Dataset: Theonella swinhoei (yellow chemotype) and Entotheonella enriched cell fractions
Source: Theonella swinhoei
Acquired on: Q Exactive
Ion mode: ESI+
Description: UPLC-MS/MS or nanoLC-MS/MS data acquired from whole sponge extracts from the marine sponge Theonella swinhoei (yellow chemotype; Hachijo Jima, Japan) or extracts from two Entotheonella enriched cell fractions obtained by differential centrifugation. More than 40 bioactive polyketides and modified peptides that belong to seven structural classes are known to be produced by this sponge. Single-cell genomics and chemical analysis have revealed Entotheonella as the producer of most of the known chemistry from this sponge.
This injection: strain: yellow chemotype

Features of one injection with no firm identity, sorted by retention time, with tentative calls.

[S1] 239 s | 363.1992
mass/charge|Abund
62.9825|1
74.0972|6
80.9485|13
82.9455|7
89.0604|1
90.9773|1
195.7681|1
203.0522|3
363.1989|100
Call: Ion formula C15H32NaO8+; adduct and structure open. Another ion of the same compound would help confirm this.

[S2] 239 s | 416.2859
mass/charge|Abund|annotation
73.0292|6|C3H5O2+
74.0972|100|
75.1005|5|
80.9484|13|
82.9457|5|
87.0447|3|
89.0604|60|C4H9O2+
90.0635|4|
133.0862|25|
Call: Tentative composition C18H42NO9+. (p = 0.57)

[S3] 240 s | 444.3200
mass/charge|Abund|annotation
74.0972|100|
75.1004|4|
80.9484|5|
89.0603|17|C4H9O2+
91.0579|3|
103.0758|16|C5H11O2+
133.0861|9|
147.1018|4|
Call: Tentative composition C20H46NO9+. Likely class: Organooxygen compounds. (p = 0.65)

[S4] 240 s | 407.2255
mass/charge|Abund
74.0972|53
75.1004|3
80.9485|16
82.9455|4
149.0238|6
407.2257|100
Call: Ion formula C17H36NaO9+; adduct and structure open. Another ion of the same compound would help confirm this.

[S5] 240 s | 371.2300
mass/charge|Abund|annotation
57.0707|10|C4H9+
71.0863|15|C5H11+
74.0972|100|
80.9484|12|
89.0603|58|C4H9O2+
91.0581|7|
101.0602|25|C5H9O2+
111.0445|24|C6H7O2+
129.0548|54|C6H9O3+
130.0584|4|
133.0861|30|
147.0653|49|C6H11O4+
148.0688|4|
177.1127|4|C8H17O4+
Call: Tentative composition C16H35O9+. Another ion of the same compound would help confirm this. (p = 0.53)

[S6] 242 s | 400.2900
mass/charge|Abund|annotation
59.0500|21|C3H7O+
74.0972|100|
75.1004|5|
89.0603|34|C4H9O2+
103.0758|36|C5H11O2+
133.0861|20|
147.1016|10|C7H15O3+
177.1120|4|
Call: Tentative composition C18H42NO8+. (p = 0.55)

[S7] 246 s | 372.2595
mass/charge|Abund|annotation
55.0551|5|C4H7+
57.0708|21|C4H9+
71.0864|28|C5H11+
73.0292|6|C3H5O2+
74.0972|92|
75.1006|4|
80.9486|7|
82.9454|4|
83.0499|7|C5H7O+
87.0446|6|C4H7O2+
89.0603|100|C4H9O2+
90.0637|6|
90.9774|11|
91.0580|15|
101.0602|62|C5H9O2+
107.9671|6|
111.0445|43|C6H7O2+
129.0549|84|C6H9O3+
130.0583|5|
133.0861|38|
134.0900|3|
147.0653|75|C6H11O4+
148.0686|6|
285.0101|5|
Call: Tentative composition C16H38NO8+. (p = 0.76)

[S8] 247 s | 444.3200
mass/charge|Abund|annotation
74.0972|100|
75.1004|5|
89.0604|18|C4H9O2+
91.0579|4|
103.0760|14|C5H11O2+
133.0862|9|
147.1018|4|
359.0282|3|
Call: Tentative composition C20H46NO9+. (p = 0.65)

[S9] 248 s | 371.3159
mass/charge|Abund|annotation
55.0552|5|C4H7+
57.0708|24|C4H9+ from *CCCC
71.0863|34|C5H11+
74.0972|52|
80.9484|4|
83.0499|6|C5H7O+
89.0603|48|
90.9772|9|
91.0580|17|
101.0602|65|C5H9O2+
102.0638|6|
107.9672|4|
111.0445|55|C6H7O2+
112.0477|4|
129.0549|100|C6H9O3+
130.0581|7|
133.0862|16|
147.0653|80|C6H11O4+
148.0683|6|
285.0082|7|
Call: [M+H]+ of C22H42O4, probably Di(2-ethylhexyl) adipate, CCCCC(CC)COC(=O)CCCCC(=O)OCC(CC)CCCC. (p = 0.85).
Structure candidates for C22H42O4 [M+H]+, most likely first: 0.85 Di(2-ethylhexyl) adipate, CCCCC(CC)COC(=O)CCCCC(=O)OCC(CC)CCCC; 0.15 none of these

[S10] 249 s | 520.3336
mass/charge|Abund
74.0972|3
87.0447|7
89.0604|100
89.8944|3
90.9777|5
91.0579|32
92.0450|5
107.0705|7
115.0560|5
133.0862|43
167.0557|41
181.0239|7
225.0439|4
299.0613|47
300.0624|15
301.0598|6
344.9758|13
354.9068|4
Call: Small ions: 107.0705 C4H11O3+, 89.0604 C4H9O2+, 87.0447 C4H7O2+.

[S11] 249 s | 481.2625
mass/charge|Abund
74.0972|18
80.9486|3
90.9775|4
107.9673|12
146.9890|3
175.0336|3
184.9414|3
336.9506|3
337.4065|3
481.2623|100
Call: Ion formula C20H42NaO11+; adduct and structure open. Another ion of the same compound would help confirm this.

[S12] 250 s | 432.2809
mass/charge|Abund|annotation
74.0970|5|
87.0444|4|
89.0603|100|C4H9O2+
90.0638|4|
90.9773|22|
107.0707|4|
107.9672|4|
133.0860|34|
158.9642|12|
365.1059|4|
Call: Tentatively Nonaethylene glycol, OCCOCCOCCOCCOCCOCCOCCOCCOCCO (C18H38O10, [M+NH4]+). Likely class: Organooxygen compounds. (p = 0.53).
Structure candidates for C18H38O10 [M+NH4]+, most likely first: 0.53 Nonaethylene glycol, OCCOCCOCCOCCOCCOCCOCCOCCOCCO; 0.47 none of these

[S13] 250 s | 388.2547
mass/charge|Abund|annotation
57.0708|11|C4H9+
71.0863|11|C5H11+
74.0974|16|
80.9484|4|
87.0449|4|C4H7O2+
89.0604|100|C4H9O2+
90.9774|14|
101.0604|15|C5H9O2+
107.9675|11|
111.0443|15|C6H7O2+
129.0551|40|C6H9O3+
133.0862|44|
147.0652|35|C6H11O4+
149.0234|9|C8H5O3+
167.0556|10|C5H11O6+
223.0632|16|
224.0627|4|
225.0430|32|
226.0434|5|
299.0612|18|
300.0645|4|
Call: [M+NH4]+ of C16H34O9; probably Octaethylene glycol, OCCOCCOCCOCCOCCOCCOCCOCCO or a near isomer. Likely class: Organooxygen compounds. (p = 0.78).
Structure candidates for C16H34O9 [M+NH4]+, most likely first: 0.21 Octaethylene glycol, OCCOCCOCCOCCOCCOCCOCCOCCO; 0.79 none of these

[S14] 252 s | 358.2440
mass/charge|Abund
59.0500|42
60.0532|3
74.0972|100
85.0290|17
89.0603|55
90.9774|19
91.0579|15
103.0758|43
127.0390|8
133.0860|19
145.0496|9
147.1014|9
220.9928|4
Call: Small ions: 103.0758 C5H11O2+, 89.0603 C4H9O2+, 85.0290 C4H5O2+, 74.0972 C4H12N+, 59.0500 C3H7O+.

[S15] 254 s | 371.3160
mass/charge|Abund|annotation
55.0552|4|C4H7+
57.0708|22|C4H9+ from *CCCC
71.0864|30|C5H11+
74.0972|27|
83.0499|7|C5H7O+
89.0604|24|
90.9773|9|
91.0580|16|
101.0603|68|C5H9O2+
107.9672|5|
111.0445|51|C6H7O2+
112.0477|4|
129.0550|100|C6H9O3+
130.0580|7|
133.0862|7|
147.0654|80|C6H11O4+
148.0685|7|
285.0094|6|
Call: [M+H]+ of C22H42O4, probably Di(2-ethylhexyl) adipate, CCCCC(CC)COC(=O)CCCCC(=O)OCC(CC)CCCC. Likely class: Fatty Acyls. (p = 0.87).
Structure candidates for C22H42O4 [M+H]+, most likely first: 0.87 Di(2-ethylhexyl) adipate, CCCCC(CC)COC(=O)CCCCC(=O)OCC(CC)CCCC; 0.13 none of these
